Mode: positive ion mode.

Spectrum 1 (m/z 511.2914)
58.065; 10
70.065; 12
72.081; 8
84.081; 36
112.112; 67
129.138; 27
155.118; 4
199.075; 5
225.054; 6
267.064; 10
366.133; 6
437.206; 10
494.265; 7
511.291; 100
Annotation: Tentative composition C28H39N4O5+. This ion alone may not settle the call. Estimated probability 0.72. Observed at 3.2 min.
Fragment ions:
  58.065: C3H8N+
  70.065: C4H8N+
  72.081: C4H10N+
  84.081: C5H10N+
  112.112: C7H14N+
  129.138: C7H17N2+
  155.118: C8H15N2O+
  199.075: C13H11O2+
  225.054: C14H9O3+
  267.064: C16H11O4+
  366.133: C21H20NO5+
  437.206: C25H29N2O5+ (loss of C3H10N2)
  494.265: C28H36N3O5+ (loss of NH3)
  511.291: C28H39N4O5+ precursor

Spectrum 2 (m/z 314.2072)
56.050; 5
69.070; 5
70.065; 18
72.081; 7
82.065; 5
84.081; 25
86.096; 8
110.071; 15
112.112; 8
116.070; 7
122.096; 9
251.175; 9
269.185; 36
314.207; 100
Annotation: Ion formula C15H28N3O4+; adduct and structure open. This scan alone may not settle the call. Estimated probability 0.94. Observed at 3.2 min.
Fragment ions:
  56.050: C3H6N+
  69.070: C5H9+
  70.065: C4H8N+
  72.081: C4H10N+
  82.065: C5H8N+
  84.081: C5H10N+
  86.096: C5H12N+
  110.071: C5H8N3+
  112.112: C7H14N+
  116.070: C5H10NO2+
  122.096: C8H12N+
  251.175: C14H23N2O2+ (loss of CH5NO2)
  269.185: C14H25N2O3+ (loss of CH3NO)
  314.207: C15H28N3O4+ precursor

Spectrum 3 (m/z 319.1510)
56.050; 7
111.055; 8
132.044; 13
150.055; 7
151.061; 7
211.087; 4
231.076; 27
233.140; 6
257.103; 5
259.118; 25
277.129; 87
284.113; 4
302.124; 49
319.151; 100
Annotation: Tentative composition C14H19N6O3+. This scan alone may not settle the call. Estimated probability 0.75. Observed at 3.3 min.
Fragment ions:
  56.050: C3H6N+
  111.055: C5H7N2O+
  132.044: C8H6NO+
  150.055: C8H8NO2+
  151.061: C6H7N4O+
  231.076: C12H11N2O3+ (loss of C2H8N4)
  233.140: C12H17N4O+ (loss of C2H2N2O2)
  257.103: C13H13N4O2+ (loss of CH6N2O)
  259.118: C13H15N4O2+ (loss of CH4N2O)
  277.129: C13H17N4O3+ (loss of CH2N2)
  284.113: C14H14N5O2+ (loss of H2O + NH3)
  302.124: C14H16N5O3+ (loss of NH3)
  319.151: C14H19N6O3+ precursor

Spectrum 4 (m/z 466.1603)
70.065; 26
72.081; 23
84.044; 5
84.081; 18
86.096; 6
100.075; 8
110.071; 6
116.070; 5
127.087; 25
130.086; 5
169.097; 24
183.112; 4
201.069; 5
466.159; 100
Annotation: Tentative formulas, best first: C24H24N3O7+ 0.88. Top candidate: [M+H]+ of C24H23N3O7. Under C24H24N3O7+: fragments: 183.112 C9H15N2O2+, 169.097 C8H13N2O2+, 130.086 C6H12NO2+, 127.087 C6H11N2O+, 116.070 C5H10NO2+, 110.071 C5H8N3+, 100.075 C5H10NO+, 86.096 C5H12N+, 84.081 C5H10N+, 84.044 C4H6NO+, 72.081 C4H10N+, 70.065 C4H8N+. Observed at 3.3 min.

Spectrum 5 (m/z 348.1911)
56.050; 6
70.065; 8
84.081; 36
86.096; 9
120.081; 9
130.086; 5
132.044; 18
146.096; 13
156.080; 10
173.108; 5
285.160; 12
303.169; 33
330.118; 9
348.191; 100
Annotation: Tentative composition C18H26N3O4+. This ion alone may not settle the call. Estimated probability 0.78. Observed at 3.3 min.
Fragment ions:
  56.050: C3H6N+
  70.065: C4H8N+
  84.081: C5H10N+
  86.096: C5H12N+
  120.081: C8H10N+
  130.086: C6H12NO2+
  132.044: C8H6NO+
  146.096: C10H12N+
  156.080: C11H10N+
  173.108: C11H13N2+
  285.160: C17H21N2O2+ (loss of CH5NO2)
  303.169: C17H23N2O3+ (loss of CH3NO)
  348.191: C18H26N3O4+ precursor

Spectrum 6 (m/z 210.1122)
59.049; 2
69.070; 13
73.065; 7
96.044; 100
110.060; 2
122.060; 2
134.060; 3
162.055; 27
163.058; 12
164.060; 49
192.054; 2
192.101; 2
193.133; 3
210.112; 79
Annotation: Tentative composition C11H16NO3+. Estimated probability 0.76. Observed at 3.3 min.
Fragment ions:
  69.070: C5H9+
  73.065: C4H9O+
  96.044: C5H6NO+
  162.055: C9H8NO2+ (loss of C2H8O)
  210.112: C11H16NO3+ precursor
Structure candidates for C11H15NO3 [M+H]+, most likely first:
  2-(3-hydroxypyridin-1-ium-1-yl)-4-methylpentanoate, CC(C)CC(C(=O)[O-])[n+]1cccc(O)c1 0.14
  none of these 0.86

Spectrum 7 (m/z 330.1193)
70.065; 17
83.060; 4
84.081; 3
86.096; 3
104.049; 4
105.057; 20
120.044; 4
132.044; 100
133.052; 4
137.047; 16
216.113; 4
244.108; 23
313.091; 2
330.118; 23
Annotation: Ion C15H16N5O4+, likely [M+H]+ of C15H15N5O4; structure open. Estimated probability 0.77. Observed at 3.3 min.
Fragment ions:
  70.065: C4H8N+
  105.057: C7H7N+•
  120.044: C7H6NO+
  132.044: C8H6NO+
  137.047: C7H7NO2+•
  244.108: C13H14N3O2+ (loss of C2H2N2O2)
  330.118: C15H16N5O4+ precursor

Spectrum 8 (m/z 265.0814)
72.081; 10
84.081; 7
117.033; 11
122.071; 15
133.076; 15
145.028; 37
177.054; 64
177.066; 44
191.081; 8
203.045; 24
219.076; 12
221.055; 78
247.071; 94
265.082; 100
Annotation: [M+H]+ of C12H12N2O5, probably temodox, Cc1c(C(=O)OCCO)[n+]([O-])c2ccccc2[n+]1[O-]. Likely class: Diazanaphthalenes. Estimated probability 0.73. Observed at 3.3 min.
Fragment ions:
  117.033: C8H5O+
  133.076: C8H9N2+
  145.028: C9H5O2+
  177.054: C10H9O3+ (loss of C2H4N2O2)
  177.066: C9H9N2O2+ from *c1c(C)[n+]([O-])c2ccccc2[n+]1[O-]
  191.081: C10H11N2O2+ (loss of C2H2O3)
  203.045: C10H7N2O3+ from *C(=O)c1c(C)[n+]([O-])c2ccccc2[n+]1[O-]
  219.076: C11H11N2O3+ (loss of CH2O2)
  221.055: C10H9N2O4+ (loss of C2H4O)
  247.071: C12H11N2O4+ (loss of H2O)
  265.082: C12H13N2O5+ precursor
Structure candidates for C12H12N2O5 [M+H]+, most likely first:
  temodox, Cc1c(C(=O)OCCO)[n+]([O-])c2ccccc2[n+]1[O-] 0.73
  none of these 0.27

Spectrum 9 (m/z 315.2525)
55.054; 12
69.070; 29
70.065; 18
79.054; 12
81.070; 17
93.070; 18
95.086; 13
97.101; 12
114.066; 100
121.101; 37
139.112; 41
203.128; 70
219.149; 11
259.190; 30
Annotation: Mass differences fit C4H8 to 259.190. Low-mass fragments fit 139.112 C9H15O+, 114.066 C4H8N3O+, 97.101 C7H13+, 95.086 C7H11+, 93.070 C7H9+, 81.070 C6H9+, 79.054 C6H7+, 70.065 C4H8N+, 69.070 C5H9+, 55.054 C4H7+. Often a marker: 70.065 (proline immonium); isomers are possible. Observed at 3.4 min.

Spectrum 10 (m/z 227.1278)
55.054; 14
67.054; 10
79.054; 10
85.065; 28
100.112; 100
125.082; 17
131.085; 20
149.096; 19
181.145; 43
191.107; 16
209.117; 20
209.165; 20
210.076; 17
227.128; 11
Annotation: Ion formula C12H19O4+; adduct and structure open. Observed at 3.4 min.

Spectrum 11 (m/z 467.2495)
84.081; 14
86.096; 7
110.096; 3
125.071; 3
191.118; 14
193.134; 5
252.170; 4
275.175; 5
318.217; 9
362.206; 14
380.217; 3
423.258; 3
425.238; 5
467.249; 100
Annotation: Tentative composition C22H35N4O7+. Likely class: Carboxylic acids and derivatives. Estimated probability 0.66. Observed at 3.4 min.
Fragment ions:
  84.081: C5H10N+
  86.096: C5H12N+
  110.096: C7H12N+
  125.071: C6H9N2O+
  191.118: C11H15N2O+
  193.134: C11H17N2O+
  252.170: C13H22N3O2+
  275.175: C16H23N2O2+
  318.217: C18H28N3O2+
  362.206: C19H28N3O4+
  380.217: C19H30N3O5+ (loss of C3H5NO2)
  423.258: C21H35N4O5+ (loss of CO2)
  425.238: C20H33N4O6+ (loss of C2H2O)
  467.249: C22H35N4O7+ precursor
Structure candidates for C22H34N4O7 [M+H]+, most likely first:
  CC(=O)NC(CCCCN=c1ccn(CCCCC(NC(C)=O)C(=O)O)c(C)c1O)C(=O)O 0.11
  none of these 0.89

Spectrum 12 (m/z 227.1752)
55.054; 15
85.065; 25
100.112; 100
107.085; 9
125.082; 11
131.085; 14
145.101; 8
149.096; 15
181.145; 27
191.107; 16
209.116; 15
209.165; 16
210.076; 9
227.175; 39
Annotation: Ion C12H23N2O2+, likely [M+H]+ of C12H22N2O2; structure open. Estimated probability 0.81. Observed at 3.4 min.
Fragment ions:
  55.054: C4H7+
  85.065: C5H9O+
  100.112: C6H14N+
  107.085: C8H11+
  131.085: C10H11+ (loss of C2H12N2O2)
  145.101: C11H13+ (loss of CH10N2O2)
  149.096: C10H13O+ (loss of C2H10N2O)
  209.165: C12H21N2O+ (loss of H2O)
  227.175: C12H23N2O2+ precursor

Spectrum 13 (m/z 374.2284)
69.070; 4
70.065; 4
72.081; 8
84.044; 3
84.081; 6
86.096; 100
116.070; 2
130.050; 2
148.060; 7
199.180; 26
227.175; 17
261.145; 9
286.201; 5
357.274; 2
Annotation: Tentatively Ile-Ile-Glu, CCC(C)C(N)C(=O)NC(C(=O)NC(CCC(=O)O)C(=O)O)C(C)CC or a related isomer (C17H31N3O6, [M+H]+). Estimated probability 0.51. Observed at 3.4 min.
Fragment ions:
  69.070: C5H9+
  70.065: C4H8N+
  72.081: C4H10N+
  84.081: C5H10N+
  86.096: C5H12N+
  148.060: C5H10NO4+
  199.180: C11H23N2O+
  227.175: C12H23N2O2+
  261.145: C11H21N2O5+
  286.201: C15H28NO4+ (loss of C2H4N2O2)
Structure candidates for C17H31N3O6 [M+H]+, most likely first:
  Ile-Ile-Glu, CCC(C)C(N)C(=O)NC(C(=O)NC(CCC(=O)O)C(=O)O)C(C)CC 0.17
  Leu-Leu-Glu, CC(C)CC(N)C(=O)NC(CC(C)C)C(=O)NC(CCC(=O)O)C(=O)O 0.10
  Ile-Leu-Glu, CCC(C)C(N)C(=O)NC(CC(C)C)C(=O)NC(CCC(=O)O)C(=O)O 0.07
  Leu-Ile-Glu, CCC(C)C(NC(=O)C(N)CC(C)C)C(=O)NC(CCC(=O)O)C(=O)O 0.05
  none of these 0.61

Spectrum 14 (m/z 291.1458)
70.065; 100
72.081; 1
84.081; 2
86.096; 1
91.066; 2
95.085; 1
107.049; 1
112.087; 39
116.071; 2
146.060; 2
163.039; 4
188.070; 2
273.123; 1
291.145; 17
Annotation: Low-mass fragments fit 112.087 C5H10N3+, 70.065 C4H8N+. Often a marker: 70.065 (proline immonium); isomers are possible. Tentative formulas, best first: C14H19N4O3+ 0.24. Observed at 3.4 min.

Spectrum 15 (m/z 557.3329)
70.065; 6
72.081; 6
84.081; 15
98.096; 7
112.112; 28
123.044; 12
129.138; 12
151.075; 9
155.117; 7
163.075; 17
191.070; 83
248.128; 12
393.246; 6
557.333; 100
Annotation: Ion C30H45N4O6+, likely [M+H]+ of C30H44N4O6; structure open. Estimated probability 0.82. Observed at 3.4 min.
Fragment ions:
  70.065: C4H8N+
  72.081: C4H10N+
  84.081: C5H10N+
  98.096: C6H12N+
  112.112: C7H14N+
  123.044: C7H7O2+
  129.138: C7H17N2+
  151.075: C9H11O2+
  155.117: C8H15N2O+
  163.075: C10H11O2+
  191.070: C11H11O3+
  248.128: C14H18NO3+
  557.333: C30H45N4O6+ precursor
Structure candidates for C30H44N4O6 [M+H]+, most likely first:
  COc1ccc(C=CC(=O)NCCCNCCCCN(CCCN)C(=O)CCc2ccc(O)c(O)c2)cc1OC (in silico) 0.06
  COc1ccc(C=CC(=O)NCCCNCCCCNCCCNC(=O)CCc2ccc(O)c(O)c2)cc1OC (in silico) 0.05
  none of these 0.89

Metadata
Organism: Mus musculus
Instrument: Q Exactive
Study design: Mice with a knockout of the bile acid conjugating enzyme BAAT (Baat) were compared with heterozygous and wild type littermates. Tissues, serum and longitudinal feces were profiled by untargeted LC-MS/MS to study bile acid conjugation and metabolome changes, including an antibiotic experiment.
Genotype: heterozygous Baat knockout
Material: feces
Extract: 70% methanol
Study: BAAT knockout mouse metabolome
